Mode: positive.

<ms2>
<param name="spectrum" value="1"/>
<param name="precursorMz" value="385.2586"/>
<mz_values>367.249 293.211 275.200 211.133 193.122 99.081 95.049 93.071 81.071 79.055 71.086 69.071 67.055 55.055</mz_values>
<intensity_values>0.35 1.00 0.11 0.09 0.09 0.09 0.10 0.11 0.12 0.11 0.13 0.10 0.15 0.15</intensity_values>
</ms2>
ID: The ion is C21H37O6+. Collision energy 27.5.
Peaks:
  367.249 C21H35O5+ (loss of H2O)
  211.133 C12H19O3+ (loss of C9H18O3)
  193.122 C12H17O2+ (loss of C9H20O4)
  99.081 C6H11O+
  95.049 C6H7O+
  93.071 C7H9+
  81.071 C6H9+
  79.055 C6H7+
  71.086 C5H11+
  69.071 C5H9+
  67.055 C5H7+
  55.055 C4H7+

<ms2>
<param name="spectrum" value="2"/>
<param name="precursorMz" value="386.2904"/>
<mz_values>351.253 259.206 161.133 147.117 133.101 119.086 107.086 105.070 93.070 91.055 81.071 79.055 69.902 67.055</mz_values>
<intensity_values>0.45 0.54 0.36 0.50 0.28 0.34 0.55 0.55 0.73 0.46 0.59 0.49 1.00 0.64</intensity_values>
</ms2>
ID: The ion is C21H40NO5+. Collision energy 27.5.
Peaks:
  259.206 C18H27O+ (loss of C3H13NO4)
  161.133 C12H17+
  147.117 C11H15+
  133.101 C10H13+
  119.086 C9H11+
  107.086 C8H11+
  105.070 C8H9+
  93.070 C7H9+
  91.055 C7H7+
  81.071 C6H9+
  79.055 C6H7+
  67.055 C5H7+

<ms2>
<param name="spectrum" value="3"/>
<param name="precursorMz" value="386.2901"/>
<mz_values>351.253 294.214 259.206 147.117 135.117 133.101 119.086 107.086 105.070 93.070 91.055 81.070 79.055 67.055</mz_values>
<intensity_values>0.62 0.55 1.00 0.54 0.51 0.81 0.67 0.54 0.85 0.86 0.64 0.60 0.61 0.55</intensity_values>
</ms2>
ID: A weak lead: MG 18:3;O, C21H36O5, [M+NH4]+. Collision energy 27.5.
Peaks:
  259.206 C18H27O+ (loss of C3H13NO4)
  147.117 C11H15+
  135.117 C10H15+
  133.101 C10H13+
  119.086 C9H11+
  107.086 C8H11+
  105.070 C8H9+
  93.070 C7H9+
  91.055 C7H7+
  81.070 C6H9+
  79.055 C6H7+
  67.055 C5H7+

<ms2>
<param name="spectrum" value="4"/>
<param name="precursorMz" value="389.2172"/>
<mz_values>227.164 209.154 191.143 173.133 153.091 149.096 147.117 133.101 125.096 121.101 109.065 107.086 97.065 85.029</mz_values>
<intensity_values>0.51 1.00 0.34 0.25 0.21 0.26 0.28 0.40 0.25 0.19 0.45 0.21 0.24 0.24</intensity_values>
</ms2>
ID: Mass differences fit C6H10O5 to 227.164, C6H12O6 to 209.154. By mass alone: 173.133 C13H17+, 149.096 C10H13O+, 147.117 C11H15+, 133.101 C10H13+, 125.096 C8H13O+, 121.101 C9H13+, 109.065 C7H9O+, 107.086 C8H11+, 97.065 C6H9O+, 85.029 C4H5O2+. Formula: undetermined. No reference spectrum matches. Collision energy 27.5.

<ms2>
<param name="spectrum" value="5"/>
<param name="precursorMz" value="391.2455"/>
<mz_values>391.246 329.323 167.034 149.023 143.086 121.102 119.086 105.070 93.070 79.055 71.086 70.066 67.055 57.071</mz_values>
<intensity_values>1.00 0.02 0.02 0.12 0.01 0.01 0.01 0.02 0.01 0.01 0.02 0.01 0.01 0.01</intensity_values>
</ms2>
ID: Best ion formula, uncertain: C21H36NaO5+. Collision energy 27.5.
Peaks:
  391.246 C21H36NaO5+ precursor
  167.034 C8H7O4+
  149.023 C8H5O3+
  143.086 C11H11+
  121.102 C9H13+
  119.086 C9H11+
  105.070 C8H9+
  93.070 C7H9+
  79.055 C6H7+
  71.086 C5H11+
  67.055 C5H7+
  57.071 C4H9+

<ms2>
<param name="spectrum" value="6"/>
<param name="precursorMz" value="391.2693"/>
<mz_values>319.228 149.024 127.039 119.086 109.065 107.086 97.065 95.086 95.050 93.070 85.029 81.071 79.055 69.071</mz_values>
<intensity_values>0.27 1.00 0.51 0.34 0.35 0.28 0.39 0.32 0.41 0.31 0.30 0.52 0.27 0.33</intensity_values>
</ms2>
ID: By mass alone: 127.039 C6H7O3+, 119.086 C9H11+, 109.065 C7H9O+, 107.086 C8H11+, 97.065 C6H9O+, 95.086 C7H11+, 95.050 C6H7O+, 93.070 C7H9+, 85.029 C4H5O2+, 81.071 C6H9+, 79.055 C6H7+. Formula: undetermined. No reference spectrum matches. Collision energy 27.5.

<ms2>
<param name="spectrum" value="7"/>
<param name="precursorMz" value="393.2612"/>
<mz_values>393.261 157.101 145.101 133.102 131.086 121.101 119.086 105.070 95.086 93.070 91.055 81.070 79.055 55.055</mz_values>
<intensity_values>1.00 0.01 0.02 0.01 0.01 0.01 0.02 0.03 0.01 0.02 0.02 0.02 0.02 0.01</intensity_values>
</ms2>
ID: Best ion formula, uncertain: C21H38NaO5+. This spectrum alone may not be enough to confirm it. Collision energy 27.5.
Peaks:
  393.261 C21H38NaO5+ precursor
  145.101 C11H13+
  133.102 C10H13+
  131.086 C10H11+
  121.101 C9H13+
  119.086 C9H11+
  105.070 C8H9+
  95.086 C7H11+
  93.070 C7H9+
  91.055 C7H7+
  81.070 C6H9+
  79.055 C6H7+
  55.055 C4H7+

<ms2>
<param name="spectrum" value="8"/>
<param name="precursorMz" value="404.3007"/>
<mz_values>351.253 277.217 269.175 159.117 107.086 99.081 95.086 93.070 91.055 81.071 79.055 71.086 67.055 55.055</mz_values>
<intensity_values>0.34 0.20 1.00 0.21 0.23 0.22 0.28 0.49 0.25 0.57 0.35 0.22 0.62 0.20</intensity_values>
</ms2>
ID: Likely formula C21H38O6 ([M+NH4]+, ion C21H42NO6+). Collision energy 27.5.
Peaks:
  351.253 C21H35O4+ (loss of 2 H2O + NH3)
  277.217 C18H29O2+ (loss of C3H13NO4)
  159.117 C12H15+
  107.086 C8H11+
  99.081 C6H11O+
  95.086 C7H11+
  93.070 C7H9+
  91.055 C7H7+
  81.071 C6H9+
  79.055 C6H7+
  71.086 C5H11+
  67.055 C5H7+
  55.055 C4H7+

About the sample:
Study organism: Canna indica
MS platform: Q Exactive
Project: Reference metabolome of Canna indica, several tissues, redundant spectra removed
